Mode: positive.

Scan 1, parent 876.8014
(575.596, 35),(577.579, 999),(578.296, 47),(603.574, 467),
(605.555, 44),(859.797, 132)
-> Best ion formula, uncertain: C55H106NO6+. A better scan would help confirm this. (p = 0.75). Retention 28.5 min.
Annotated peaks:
  603.574 = C40H75O3+

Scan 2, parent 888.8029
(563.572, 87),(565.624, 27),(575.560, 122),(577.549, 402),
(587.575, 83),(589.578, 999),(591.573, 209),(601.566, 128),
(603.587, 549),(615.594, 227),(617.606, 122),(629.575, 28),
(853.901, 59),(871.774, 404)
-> The ion is C56H106NO6+. Retention 28.3 min.

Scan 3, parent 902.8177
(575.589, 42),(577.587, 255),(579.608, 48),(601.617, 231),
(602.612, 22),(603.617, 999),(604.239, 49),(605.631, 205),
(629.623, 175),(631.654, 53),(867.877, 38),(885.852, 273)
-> The ion is C57H108NO6+. Retention 28.6 min.

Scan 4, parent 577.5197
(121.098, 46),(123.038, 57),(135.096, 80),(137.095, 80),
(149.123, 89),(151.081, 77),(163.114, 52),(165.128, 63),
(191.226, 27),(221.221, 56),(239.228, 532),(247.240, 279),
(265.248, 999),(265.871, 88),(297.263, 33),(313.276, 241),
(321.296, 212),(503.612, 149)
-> Best ion formula, uncertain: C37H69O4+. Much of the strong signal is not assigned to this ion. Retention 28.4 min.

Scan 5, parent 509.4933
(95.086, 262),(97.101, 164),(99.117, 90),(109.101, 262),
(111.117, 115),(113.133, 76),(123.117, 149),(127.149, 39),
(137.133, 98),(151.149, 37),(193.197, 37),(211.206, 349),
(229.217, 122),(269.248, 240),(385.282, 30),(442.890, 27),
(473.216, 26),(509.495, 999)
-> Best ion formula, uncertain: C33H65O3+. (p = 0.81). Retention 28.8 min.
Annotated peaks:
  509.495 = precursor
  269.248 = C17H33O2+
  229.217 = C14H29O2+
  211.206 = C14H27O+
  193.197 = C14H25+
  151.149 = C11H19+
  137.133 = C10H17+
  127.149 = C9H19+
  123.117 = C9H15+
  113.133 = C8H17+
  111.117 = C8H15+
  109.101 = C8H13+
  99.117 = C7H15+
  97.101 = C7H13+
  95.086 = C7H11+

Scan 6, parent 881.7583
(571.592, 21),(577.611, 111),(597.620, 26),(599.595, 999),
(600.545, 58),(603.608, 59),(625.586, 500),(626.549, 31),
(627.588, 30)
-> The ion is C55H102NaO6+. A better scan would help confirm this. Retention 28.4 min.

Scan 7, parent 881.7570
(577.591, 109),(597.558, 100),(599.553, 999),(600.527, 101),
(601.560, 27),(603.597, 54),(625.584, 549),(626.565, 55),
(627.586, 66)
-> The ion is C55H102NaO6+. A better scan would help confirm this. Retention 28.5 min.

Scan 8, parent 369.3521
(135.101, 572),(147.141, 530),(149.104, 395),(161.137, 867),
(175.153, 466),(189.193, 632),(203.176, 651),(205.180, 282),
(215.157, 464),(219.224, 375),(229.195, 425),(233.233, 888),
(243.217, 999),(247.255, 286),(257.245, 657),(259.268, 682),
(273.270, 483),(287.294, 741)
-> Best ion formula, uncertain: C27H45+. A better scan would help confirm this. Much of the strong signal is not assigned to this ion. Retention 28.8 min.

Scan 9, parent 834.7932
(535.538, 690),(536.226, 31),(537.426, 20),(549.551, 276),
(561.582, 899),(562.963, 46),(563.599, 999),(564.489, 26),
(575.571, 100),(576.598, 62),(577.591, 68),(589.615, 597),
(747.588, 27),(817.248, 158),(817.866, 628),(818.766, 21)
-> Best ion formula, uncertain: C53H104NO5+. A better scan would help confirm this. Retention 28.7 min.

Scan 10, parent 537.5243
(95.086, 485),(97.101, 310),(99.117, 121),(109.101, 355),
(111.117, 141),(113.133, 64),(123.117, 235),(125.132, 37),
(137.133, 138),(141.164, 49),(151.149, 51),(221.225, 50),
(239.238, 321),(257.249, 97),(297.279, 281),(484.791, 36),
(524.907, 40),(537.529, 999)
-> Tentative formulas, best first: C35H69O3+ (score 0.81, explains 81%). The first would be C35H68O3 as [M+H]+. Assuming C35H69O3+: peaks explained: 297.279 C19H37O2+, 257.249 C16H33O2+, 239.238 C16H31O+, 151.149 C11H19+, 141.164 C10H21+, 137.133 C10H17+, 125.132 C9H17+, 123.117 C9H15+, 113.133 C8H17+, 111.117 C8H15+, 109.101 C8H13+, 99.117 C7H15+, 97.101 C7H13+, 95.086 C7H11+. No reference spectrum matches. Retention 28.8 min.

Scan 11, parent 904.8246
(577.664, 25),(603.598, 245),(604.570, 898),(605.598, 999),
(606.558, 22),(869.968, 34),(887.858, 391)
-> Best ion formula, uncertain: C57H108NO6+. The selected precursor is its M+2 isotope peak. Retention 28.4 min.

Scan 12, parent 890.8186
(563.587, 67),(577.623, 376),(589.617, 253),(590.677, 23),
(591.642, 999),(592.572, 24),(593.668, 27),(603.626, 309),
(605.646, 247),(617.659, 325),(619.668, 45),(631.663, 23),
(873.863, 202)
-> Best ion formula, uncertain: C56H108NO6+. A better scan would help confirm this. Retention 28.8 min.

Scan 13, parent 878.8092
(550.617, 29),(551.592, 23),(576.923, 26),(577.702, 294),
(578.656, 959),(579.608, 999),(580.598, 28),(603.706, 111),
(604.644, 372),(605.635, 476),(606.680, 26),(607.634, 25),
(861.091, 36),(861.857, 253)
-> The ion is C55H106NO6+. The selected precursor is its M+2 isotope peak. Retention 28.3 min.

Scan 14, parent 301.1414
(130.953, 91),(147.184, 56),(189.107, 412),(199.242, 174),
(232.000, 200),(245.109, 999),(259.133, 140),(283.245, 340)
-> Best ion formula, uncertain: C16H22NaO4+. A better scan would help confirm this. Much of the strong signal is not assigned to this ion. Retention 28.7 min.

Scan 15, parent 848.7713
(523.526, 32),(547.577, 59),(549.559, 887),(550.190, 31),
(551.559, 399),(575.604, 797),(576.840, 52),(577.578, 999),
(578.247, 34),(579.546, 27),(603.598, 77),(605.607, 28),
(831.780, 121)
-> Best ion formula, uncertain: C53H102NO6+. Retention 28.1 min.

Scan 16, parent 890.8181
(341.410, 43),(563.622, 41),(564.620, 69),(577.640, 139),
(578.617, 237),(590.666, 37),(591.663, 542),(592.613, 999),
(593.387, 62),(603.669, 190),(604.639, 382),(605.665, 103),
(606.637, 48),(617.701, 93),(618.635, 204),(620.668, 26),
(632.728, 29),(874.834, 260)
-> Best ion formula, uncertain: C56H108NO6+. Retention 28.6 min.

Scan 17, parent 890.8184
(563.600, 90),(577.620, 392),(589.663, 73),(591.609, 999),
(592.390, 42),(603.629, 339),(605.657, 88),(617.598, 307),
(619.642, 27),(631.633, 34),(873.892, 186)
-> Best ion formula, uncertain: C56H108NO6+. A better scan would help confirm this. Retention 28.6 min.

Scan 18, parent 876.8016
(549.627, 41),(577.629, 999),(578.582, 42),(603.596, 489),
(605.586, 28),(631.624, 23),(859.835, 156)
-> The ion is C55H106NO6+. Likely class: Glycerolipids. A better scan would help confirm this. (p = 0.92). Retention 28.3 min.
Annotated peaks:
  577.629 = C40H81O+

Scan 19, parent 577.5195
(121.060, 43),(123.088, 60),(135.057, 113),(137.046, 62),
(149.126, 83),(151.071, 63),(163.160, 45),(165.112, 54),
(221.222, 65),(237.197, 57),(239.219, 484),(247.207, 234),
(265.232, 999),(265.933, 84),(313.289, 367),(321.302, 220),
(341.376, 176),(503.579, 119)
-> The ion is C37H69O4+. A better scan would help confirm this. Retention 28.6 min.

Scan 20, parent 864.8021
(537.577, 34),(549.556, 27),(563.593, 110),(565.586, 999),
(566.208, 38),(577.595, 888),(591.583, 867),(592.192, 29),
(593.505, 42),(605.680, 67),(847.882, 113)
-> The ion is C54H106NO6+. A better scan would help confirm this. Retention 28.6 min.

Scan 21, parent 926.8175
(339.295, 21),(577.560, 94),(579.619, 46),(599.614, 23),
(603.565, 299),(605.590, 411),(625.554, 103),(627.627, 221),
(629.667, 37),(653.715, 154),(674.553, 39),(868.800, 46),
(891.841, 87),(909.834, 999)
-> Best ion formula, uncertain: C59H108NO6+. Much of the strong signal is not assigned to this ion. Retention 28.3 min.

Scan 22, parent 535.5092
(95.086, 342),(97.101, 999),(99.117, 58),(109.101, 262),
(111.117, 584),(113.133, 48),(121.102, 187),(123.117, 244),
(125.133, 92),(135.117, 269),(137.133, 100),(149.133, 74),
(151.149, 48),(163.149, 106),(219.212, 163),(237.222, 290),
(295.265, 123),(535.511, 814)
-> Best ion formula, uncertain: C35H67O3+. (p = 0.58). Retention 28.8 min.
Annotated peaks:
  535.511 = precursor
  295.265 = C19H35O2+
  237.222 = C16H29O+
  219.212 = C16H27+
  163.149 = C12H19+
  151.149 = C11H19+
  149.133 = C11H17+
  137.133 = C10H17+
  135.117 = C10H15+
  125.133 = C9H17+
  123.117 = C9H15+
  121.102 = C9H13+
  113.133 = C8H17+
  111.117 = C8H15+
  109.101 = C8H13+
  99.117 = C7H15+
  97.101 = C7H13+
  95.086 = C7H11+

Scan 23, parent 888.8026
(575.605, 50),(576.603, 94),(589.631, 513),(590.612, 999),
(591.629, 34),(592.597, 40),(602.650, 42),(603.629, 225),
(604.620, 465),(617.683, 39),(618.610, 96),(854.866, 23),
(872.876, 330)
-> Best ion formula, uncertain: C56H106NO6+. Retention 28.1 min.

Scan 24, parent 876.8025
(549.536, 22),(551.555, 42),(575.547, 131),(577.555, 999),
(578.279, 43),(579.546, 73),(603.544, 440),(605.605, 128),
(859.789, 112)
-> Best ion formula, uncertain: C55H106NO6+. Retention 28.6 min.

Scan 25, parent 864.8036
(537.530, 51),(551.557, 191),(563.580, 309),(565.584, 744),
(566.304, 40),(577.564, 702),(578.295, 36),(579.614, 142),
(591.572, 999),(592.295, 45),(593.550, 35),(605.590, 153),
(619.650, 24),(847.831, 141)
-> The ion is C54H106NO6+. A better scan would help confirm this. Retention 28.7 min.

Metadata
Organism: Homo sapiens
MS platform: LTQ Orbitrap Velos
Method: positive ion mode lipidomics, LC-MS/MS
Strain: HEK293T cell line
Genotype: ZIKV NS4B expression
Material: cultured cells (lipid extract)
Data set: A global lipid map defines a network essential for Zika virus replication
Repository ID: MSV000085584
